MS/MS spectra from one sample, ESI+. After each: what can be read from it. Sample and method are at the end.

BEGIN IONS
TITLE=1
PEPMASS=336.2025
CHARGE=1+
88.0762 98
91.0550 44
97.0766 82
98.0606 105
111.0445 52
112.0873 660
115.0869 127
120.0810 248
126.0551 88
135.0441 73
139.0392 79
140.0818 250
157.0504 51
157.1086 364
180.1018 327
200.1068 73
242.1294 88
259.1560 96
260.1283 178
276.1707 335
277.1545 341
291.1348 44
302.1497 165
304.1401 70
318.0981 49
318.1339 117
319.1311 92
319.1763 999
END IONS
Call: Losses from the precursor: NH3 to 319.1763. Fragments with one fitting formula: 157.1086 C6H13N4O+, 140.0818 C6H10N3O+, 120.0810 C8H10N+, 115.0869 C5H11N2O+, 112.0873 C5H10N3+. Retention 178 s.

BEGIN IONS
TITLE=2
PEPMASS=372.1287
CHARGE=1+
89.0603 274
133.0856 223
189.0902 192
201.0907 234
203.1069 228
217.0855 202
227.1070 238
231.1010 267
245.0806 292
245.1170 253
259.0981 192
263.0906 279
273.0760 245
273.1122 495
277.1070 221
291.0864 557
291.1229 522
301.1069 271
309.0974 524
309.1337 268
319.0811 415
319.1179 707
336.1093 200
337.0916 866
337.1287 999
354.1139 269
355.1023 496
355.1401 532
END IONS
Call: The ion is C16H22NO9+. Retention 178 s.

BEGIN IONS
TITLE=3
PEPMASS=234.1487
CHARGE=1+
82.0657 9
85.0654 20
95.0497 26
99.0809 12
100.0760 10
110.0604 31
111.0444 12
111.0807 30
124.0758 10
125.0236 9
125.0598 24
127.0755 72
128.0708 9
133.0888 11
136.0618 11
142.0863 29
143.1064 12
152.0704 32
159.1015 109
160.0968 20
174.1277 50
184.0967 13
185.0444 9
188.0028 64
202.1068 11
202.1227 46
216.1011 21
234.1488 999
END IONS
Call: The ion is C14H20NO2+. Retention 177 s.

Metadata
Source given for the study: environmental samples
Mass spectrometer: Q Exactive
Setting: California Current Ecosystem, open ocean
Material: seawater dissolved organic matter
Extract: solid-phase extraction, PPL cartridge
Title: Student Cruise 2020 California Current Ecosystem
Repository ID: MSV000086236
